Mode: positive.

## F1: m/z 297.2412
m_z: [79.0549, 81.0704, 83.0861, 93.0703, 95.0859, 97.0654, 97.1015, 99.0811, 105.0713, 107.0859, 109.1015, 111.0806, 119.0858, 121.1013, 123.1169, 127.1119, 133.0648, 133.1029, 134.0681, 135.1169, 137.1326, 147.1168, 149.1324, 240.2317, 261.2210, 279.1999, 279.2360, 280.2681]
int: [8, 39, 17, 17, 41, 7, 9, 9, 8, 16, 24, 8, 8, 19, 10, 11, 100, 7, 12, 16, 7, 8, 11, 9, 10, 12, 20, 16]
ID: Precursor loses 2 H2O to 261.2210. Ion formula probably C18H33O3+. This scan alone may not settle the call. Retention 4.6 min.

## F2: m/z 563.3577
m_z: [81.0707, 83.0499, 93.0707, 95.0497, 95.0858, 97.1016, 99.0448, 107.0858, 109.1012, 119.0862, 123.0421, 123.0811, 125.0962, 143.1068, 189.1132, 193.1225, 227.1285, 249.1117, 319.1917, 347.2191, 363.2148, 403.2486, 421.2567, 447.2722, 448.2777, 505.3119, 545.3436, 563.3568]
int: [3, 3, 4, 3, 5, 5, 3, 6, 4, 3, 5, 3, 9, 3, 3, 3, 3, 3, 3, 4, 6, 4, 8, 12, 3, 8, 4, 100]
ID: Main product ions: 109.1012 C8H13+, 107.0858 C8H11+, 97.1016 C7H13+, 95.0858 C7H11+. Ion formula probably C32H51O8+. Retention 4.6 min.

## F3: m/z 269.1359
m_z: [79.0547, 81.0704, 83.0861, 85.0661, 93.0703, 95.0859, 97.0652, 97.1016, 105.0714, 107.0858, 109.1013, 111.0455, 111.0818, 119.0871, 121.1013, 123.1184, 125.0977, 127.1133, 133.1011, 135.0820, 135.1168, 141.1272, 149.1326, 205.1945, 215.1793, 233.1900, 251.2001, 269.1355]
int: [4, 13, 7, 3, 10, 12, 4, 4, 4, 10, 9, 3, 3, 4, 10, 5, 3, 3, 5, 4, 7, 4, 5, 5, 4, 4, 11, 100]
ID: Main product ions: 95.0859 C7H11+, 81.0704 C6H9+. Ion formula probably C12H22NaO5+. Retention 4.6 min.

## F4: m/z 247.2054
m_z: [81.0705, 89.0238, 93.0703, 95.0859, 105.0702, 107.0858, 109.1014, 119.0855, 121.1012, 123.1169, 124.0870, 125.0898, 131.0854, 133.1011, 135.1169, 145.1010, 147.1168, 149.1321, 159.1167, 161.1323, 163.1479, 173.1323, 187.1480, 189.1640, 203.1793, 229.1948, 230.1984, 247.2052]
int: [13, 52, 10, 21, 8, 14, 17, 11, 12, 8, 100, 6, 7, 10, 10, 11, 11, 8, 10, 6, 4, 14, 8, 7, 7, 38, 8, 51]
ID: Precursor loses H2O to 229.1948. Fragment formulas: 229.1948 C17H25+, 173.1323 C13H17+, 109.1014 C8H13+, 107.0858 C8H11+, 95.0859 C7H11+, 81.0705 C6H9+. Ion formula C17H27O+; adduct and structure open. Retention 4.6 min.

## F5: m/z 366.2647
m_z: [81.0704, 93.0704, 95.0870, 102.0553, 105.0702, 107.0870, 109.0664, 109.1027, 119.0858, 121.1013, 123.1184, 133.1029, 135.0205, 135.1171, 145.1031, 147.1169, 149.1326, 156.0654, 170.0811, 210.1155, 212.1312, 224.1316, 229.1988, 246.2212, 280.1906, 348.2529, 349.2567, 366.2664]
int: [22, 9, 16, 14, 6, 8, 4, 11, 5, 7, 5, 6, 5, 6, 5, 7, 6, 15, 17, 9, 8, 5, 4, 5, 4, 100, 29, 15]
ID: Ion formula probably C21H36NO4+. This scan alone may not settle the call. Retention 4.6 min.

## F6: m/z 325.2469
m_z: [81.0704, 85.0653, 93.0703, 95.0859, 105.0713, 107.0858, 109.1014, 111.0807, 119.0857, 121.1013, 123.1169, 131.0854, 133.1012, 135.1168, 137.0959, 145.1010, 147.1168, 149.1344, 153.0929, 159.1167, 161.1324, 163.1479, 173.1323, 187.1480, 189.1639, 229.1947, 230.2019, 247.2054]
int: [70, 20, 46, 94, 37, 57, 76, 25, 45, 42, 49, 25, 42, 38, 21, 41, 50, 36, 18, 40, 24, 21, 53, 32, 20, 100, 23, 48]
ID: Ion formula probably C18H33N2O3+. This spectrum alone may not be enough to confirm it. Retention 4.6 min.

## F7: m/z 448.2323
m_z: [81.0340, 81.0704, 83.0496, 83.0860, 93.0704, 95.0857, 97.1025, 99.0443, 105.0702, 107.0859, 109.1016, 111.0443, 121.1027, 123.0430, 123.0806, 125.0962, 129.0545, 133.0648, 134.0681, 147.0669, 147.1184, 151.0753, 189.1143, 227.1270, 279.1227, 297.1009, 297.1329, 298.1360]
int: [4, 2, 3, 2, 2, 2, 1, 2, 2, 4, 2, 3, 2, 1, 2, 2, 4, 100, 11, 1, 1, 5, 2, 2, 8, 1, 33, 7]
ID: Fragment formulas: 297.1329 C15H21O6+, 133.0648 C9H9O+. Ion C24H34NO7+, likely [M+NH4]+ of C24H30O7; structure open. Class: Benzene and substituted derivatives. Retention 4.7 min.

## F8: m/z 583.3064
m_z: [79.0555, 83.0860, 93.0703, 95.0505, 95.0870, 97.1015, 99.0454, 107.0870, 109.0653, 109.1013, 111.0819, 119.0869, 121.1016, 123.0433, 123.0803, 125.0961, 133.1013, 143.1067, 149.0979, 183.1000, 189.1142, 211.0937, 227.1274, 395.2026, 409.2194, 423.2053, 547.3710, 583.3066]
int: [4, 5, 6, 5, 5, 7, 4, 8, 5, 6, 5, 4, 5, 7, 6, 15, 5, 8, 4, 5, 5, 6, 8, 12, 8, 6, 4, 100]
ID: Main product ions: 409.2194 C20H34NaO7+, 395.2026 C19H32NaO7+, 227.1274 C12H19O4+, 143.1067 C8H15O2+, 123.0433 C7H7O2+, 97.1015 C7H13+. Ion formula probably C28H48NaO11+. Retention 4.7 min.

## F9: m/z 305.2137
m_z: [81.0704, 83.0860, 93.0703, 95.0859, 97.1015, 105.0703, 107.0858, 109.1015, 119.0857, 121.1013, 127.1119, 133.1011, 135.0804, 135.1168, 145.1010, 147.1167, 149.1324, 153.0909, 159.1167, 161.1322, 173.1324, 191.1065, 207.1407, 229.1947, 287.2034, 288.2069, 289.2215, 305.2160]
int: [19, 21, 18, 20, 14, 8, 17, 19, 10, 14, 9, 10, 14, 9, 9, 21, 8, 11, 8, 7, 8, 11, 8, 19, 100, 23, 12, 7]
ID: Precursor loses H2O to 287.2034. Tentative formulas, best first: C16H33O3S+ (score 0.80, explains 81%). Top candidate: [M+H]+ of C16H32O3S. Assuming C16H33O3S+: fragment formulas: 287.2034 C16H31O2S+, 147.1167 C11H15+, 109.1015 C8H13+, 95.0859 C7H11+, 83.0860 C6H11+, 81.0704 C6H9+. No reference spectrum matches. Retention 4.7 min.

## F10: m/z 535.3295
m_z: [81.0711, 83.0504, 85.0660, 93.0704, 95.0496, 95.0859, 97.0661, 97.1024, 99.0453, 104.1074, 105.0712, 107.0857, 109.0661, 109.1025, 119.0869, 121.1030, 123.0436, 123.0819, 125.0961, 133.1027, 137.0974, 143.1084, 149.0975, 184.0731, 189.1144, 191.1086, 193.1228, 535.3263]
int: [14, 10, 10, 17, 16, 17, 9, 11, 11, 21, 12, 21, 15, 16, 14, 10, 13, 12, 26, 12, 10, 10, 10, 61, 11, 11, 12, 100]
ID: Small ions: 107.0857 C8H11+, 104.1074 C5H14NO+, 93.0704 C7H9+. Commonly read as 104.1074 (choline), though other structures fit. No confident formula. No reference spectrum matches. Retention 4.7 min.

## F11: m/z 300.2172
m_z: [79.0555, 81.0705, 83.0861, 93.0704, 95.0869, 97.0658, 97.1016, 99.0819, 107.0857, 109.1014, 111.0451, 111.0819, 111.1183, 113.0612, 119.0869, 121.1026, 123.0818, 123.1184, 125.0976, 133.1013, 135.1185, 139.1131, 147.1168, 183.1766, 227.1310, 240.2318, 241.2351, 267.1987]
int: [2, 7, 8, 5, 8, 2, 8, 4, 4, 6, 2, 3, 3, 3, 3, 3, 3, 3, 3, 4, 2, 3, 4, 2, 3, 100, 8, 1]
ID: Peaks explained: 109.1014 C8H13+, 97.1016 C7H13+, 83.0861 C6H11+, 81.0705 C6H9+. Ion formula probably C16H30NO4+. Retention 4.7 min.

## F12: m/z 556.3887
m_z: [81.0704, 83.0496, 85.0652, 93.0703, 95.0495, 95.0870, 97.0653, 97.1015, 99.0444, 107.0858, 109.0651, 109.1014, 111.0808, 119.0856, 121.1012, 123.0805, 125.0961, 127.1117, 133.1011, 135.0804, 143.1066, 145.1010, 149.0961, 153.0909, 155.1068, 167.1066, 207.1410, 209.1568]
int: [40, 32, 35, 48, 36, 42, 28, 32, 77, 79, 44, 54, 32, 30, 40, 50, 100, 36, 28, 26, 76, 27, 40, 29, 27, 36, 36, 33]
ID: Small ions: 143.1066 C8H15O2+, 107.0858 C8H11+, 99.0444 C5H7O2+. No confident formula. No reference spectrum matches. Retention 4.7 min.

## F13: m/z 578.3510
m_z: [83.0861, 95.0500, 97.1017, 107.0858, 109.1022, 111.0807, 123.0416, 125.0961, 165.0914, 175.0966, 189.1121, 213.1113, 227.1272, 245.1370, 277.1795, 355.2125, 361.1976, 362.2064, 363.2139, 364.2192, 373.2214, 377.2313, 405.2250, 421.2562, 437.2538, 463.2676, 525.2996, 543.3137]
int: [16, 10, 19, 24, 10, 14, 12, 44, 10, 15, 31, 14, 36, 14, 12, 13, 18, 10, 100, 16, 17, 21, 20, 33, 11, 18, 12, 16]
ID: Precursor loses H2O + NH3 to 543.3137. Ion formula probably C28H52NO11+. This scan alone may not settle the call. Retention 4.7 min.

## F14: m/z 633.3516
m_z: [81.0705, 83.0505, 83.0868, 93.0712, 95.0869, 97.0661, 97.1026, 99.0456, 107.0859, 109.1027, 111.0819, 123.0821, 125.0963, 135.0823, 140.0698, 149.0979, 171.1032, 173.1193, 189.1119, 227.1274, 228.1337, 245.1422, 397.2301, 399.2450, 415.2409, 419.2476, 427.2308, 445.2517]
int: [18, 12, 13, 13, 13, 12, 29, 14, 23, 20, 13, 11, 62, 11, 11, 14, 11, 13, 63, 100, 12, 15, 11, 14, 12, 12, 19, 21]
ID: Small ions: 107.0859 C8H11+, 81.0705 C6H9+. No confident formula. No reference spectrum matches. Retention 4.7 min.

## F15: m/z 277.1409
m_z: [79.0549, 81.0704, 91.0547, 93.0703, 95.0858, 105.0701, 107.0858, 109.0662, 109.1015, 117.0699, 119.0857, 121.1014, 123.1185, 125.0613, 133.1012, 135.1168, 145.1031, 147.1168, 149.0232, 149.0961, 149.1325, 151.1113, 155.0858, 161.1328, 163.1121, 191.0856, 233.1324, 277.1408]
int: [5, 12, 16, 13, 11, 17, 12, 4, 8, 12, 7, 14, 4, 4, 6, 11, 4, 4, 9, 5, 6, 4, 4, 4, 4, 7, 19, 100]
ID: Small ions: 105.0701 C8H9+, 93.0703 C7H9+, 91.0547 C7H7+. Commonly read as 91.0547 (benzyl or tropylium), though other structures fit. No confident formula. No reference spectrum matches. Retention 4.7 min.

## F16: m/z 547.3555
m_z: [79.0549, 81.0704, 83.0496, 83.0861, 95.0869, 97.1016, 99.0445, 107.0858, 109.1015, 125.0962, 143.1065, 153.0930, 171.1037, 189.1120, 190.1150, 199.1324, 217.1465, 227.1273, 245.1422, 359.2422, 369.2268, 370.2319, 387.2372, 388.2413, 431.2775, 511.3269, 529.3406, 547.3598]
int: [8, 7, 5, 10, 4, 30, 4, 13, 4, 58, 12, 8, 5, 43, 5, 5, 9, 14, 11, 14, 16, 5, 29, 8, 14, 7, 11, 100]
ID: Small ions: 143.1065 C8H15O2+, 107.0858 C8H11+, 97.1016 C7H13+. No confident formula. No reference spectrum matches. Retention 4.7 min.

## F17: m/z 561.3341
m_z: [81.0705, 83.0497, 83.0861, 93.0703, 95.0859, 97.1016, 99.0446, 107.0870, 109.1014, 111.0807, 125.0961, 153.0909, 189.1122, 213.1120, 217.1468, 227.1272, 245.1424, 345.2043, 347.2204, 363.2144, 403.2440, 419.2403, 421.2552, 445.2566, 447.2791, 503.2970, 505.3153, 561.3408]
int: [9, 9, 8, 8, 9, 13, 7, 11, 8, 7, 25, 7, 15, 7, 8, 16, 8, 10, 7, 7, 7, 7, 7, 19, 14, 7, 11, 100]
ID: Small ions: 97.1016 C7H13+, 95.0859 C7H11+, 81.0705 C6H9+. No confident formula. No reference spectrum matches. Retention 4.7 min.

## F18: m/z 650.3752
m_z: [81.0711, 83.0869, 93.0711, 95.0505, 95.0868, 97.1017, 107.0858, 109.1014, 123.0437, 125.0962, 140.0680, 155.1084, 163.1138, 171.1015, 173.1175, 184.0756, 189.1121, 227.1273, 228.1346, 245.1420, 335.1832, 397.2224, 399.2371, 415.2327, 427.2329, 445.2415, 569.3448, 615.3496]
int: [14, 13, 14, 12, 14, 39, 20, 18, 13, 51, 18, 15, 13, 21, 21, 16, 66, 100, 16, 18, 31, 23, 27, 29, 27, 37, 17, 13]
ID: Assigned ions: 445.2415 C22H37O9+, 227.1273 C12H19O4+, 189.1121 C9H17O4+, 97.1017 C7H13+. Ion formula probably C31H56NO13+. Retention 4.7 min.

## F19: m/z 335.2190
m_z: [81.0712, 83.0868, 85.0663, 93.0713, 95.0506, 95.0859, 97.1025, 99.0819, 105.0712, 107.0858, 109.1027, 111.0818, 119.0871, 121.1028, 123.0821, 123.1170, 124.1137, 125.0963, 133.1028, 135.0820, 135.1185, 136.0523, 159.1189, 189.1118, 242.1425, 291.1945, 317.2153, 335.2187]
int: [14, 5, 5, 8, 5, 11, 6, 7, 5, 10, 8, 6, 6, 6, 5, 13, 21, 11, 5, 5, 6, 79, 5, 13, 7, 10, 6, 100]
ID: Ion C18H32NaO4+, likely [M+Na]+ of C18H32O4; structure open. This scan alone may not settle the call. Retention 4.7 min.

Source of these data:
Listed for the study as a whole: Homo sapiens, environmental samples
Acquired on: Orbitrap (Q-Exactive)
Study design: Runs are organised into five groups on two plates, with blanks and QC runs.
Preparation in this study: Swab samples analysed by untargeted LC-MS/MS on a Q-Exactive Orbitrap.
Sample: material: swab
MassIVE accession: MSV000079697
